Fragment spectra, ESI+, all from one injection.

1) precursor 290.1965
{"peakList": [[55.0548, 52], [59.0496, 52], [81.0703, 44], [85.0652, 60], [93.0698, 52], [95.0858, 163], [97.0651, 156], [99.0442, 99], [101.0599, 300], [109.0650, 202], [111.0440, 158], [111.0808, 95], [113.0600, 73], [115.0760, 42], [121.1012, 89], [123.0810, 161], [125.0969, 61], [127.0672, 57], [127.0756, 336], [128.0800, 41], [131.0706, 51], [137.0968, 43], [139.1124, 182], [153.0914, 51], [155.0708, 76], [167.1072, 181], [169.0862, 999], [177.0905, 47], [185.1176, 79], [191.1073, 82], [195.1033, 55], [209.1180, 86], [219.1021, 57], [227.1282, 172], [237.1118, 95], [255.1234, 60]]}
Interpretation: Fragment formulas: 139.1124 C9H15O+, 127.0756 C7H11O2+, 109.0650 C7H9O+, 101.0599 C5H9O2+. Ion C14H28NO5+, likely [M+NH4]+ of C14H24O5; structure open. Eluted at 2.9 min.

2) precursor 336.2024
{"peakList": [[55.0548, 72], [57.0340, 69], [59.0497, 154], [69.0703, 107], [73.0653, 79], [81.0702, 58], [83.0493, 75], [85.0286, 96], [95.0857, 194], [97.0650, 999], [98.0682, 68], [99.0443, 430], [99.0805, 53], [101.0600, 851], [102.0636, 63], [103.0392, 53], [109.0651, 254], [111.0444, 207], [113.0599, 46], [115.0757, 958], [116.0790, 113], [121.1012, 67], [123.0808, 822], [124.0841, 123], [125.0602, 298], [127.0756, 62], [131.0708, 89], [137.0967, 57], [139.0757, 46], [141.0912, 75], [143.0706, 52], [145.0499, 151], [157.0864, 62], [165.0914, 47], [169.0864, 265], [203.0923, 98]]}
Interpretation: Peaks explained: 115.0757 C6H11O2+, 101.0600 C5H9O2+, 99.0443 C5H7O2+, 97.0650 C6H9O+. Ion C15H30NO7+, likely [M+NH4]+ of C15H26O7; structure open. Eluted at 2.9 min.

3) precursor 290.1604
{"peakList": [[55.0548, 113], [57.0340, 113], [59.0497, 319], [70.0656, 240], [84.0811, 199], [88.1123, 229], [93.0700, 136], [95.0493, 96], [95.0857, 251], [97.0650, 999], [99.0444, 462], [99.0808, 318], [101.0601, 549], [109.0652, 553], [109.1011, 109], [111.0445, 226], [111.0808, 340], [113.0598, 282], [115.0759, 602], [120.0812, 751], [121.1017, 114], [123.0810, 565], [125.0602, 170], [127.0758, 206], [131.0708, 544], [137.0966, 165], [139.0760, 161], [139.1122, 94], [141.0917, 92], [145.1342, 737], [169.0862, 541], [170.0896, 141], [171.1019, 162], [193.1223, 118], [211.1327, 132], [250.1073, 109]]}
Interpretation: Peaks explained: 115.0759 C6H11O2+, 109.0652 C7H9O+, 101.0601 C5H9O2+, 97.0650 C6H9O+. Best ion formula, uncertain: C13H24NO6+. Eluted at 2.9 min.

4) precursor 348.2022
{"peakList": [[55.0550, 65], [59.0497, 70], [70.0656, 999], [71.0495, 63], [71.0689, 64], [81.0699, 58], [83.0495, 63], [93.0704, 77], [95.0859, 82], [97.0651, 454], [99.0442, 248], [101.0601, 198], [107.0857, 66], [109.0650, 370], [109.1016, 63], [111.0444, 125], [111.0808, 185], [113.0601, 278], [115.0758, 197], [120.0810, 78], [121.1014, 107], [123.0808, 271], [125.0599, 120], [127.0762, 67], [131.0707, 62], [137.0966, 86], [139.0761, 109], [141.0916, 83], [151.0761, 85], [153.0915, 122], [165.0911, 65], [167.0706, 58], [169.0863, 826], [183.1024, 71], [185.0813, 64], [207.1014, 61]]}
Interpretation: Main product ions: 169.0863 C9H13O3+, 113.0601 C6H9O2+, 109.0650 C7H9O+, 101.0601 C5H9O2+, 99.0442 C5H7O2+, 97.0651 C6H9O+. Best ion formula, uncertain: C16H30NO7+. Eluted at 3.0 min.

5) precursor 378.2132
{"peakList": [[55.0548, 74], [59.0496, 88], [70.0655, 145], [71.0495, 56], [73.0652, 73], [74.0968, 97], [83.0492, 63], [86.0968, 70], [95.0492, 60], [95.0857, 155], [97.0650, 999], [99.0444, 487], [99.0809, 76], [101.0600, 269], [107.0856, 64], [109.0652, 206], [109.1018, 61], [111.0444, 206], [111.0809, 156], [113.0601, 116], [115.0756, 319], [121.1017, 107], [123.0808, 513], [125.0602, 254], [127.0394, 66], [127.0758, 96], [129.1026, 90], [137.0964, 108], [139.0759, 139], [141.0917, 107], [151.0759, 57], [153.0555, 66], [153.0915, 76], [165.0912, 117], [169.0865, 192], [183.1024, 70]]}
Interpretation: Peaks explained: 99.0444 C5H7O2+, 97.0650 C6H9O+. Ion C17H32NO8+, likely [M+NH4]+ of C17H28O8; structure open. Eluted at 3.0 min.

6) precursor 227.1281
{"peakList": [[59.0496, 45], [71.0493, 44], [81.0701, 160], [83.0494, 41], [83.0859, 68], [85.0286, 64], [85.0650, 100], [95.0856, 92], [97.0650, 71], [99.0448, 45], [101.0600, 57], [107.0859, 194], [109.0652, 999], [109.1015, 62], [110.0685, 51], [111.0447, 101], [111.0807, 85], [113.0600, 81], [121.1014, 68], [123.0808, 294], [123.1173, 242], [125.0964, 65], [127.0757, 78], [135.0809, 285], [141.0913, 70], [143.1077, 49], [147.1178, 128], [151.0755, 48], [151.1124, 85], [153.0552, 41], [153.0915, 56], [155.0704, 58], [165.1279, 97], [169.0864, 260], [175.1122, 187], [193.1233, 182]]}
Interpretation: Assigned ions: 169.0864 C9H13O3+, 135.0809 C9H11O+, 123.1173 C9H15+, 109.0652 C7H9O+. Ion C12H19O4+, likely [M+H]+ of C12H18O4; structure open. Eluted at 3.0 min.

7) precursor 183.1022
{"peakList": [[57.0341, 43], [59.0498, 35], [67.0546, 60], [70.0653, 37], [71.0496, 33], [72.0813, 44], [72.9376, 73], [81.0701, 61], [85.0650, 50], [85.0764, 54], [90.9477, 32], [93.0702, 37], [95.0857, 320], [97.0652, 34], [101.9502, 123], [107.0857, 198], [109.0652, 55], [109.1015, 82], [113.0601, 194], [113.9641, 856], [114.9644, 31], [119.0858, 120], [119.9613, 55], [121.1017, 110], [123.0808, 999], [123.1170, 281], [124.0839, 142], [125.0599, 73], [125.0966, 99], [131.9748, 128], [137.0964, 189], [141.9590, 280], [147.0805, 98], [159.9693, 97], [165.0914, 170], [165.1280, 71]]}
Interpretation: Ion C10H15O3+, likely [M+H]+ of C10H14O3; structure open. Eluted at 3.0 min.

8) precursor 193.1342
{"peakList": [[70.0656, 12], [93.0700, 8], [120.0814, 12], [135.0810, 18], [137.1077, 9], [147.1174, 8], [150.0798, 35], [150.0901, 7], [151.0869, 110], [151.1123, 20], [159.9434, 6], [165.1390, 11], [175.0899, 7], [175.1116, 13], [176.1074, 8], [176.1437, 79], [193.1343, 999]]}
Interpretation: Fragments: 151.1123 C10H15O+, 151.0869 C8H11N2O+, 135.0810 C9H11O+. Best ion formula, uncertain: C11H17N2O+. Eluted at 3.0 min.
Chance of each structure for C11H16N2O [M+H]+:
0.13 Le-pyrrolopyrazine B, CC(C)Cc1ncc2n(c1=O)CCC2
0.87 none of these

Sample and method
Source: Homo sapiens
MS platform: Q Exactive
Study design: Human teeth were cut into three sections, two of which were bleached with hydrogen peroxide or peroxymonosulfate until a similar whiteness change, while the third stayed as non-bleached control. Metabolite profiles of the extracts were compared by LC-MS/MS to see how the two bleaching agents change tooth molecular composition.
Treatment: peroxymonosulfate bleaching
Method: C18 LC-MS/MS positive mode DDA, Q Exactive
Material: tooth crown (enamel and dentin)
Project: phase 3 300 human teeth samples
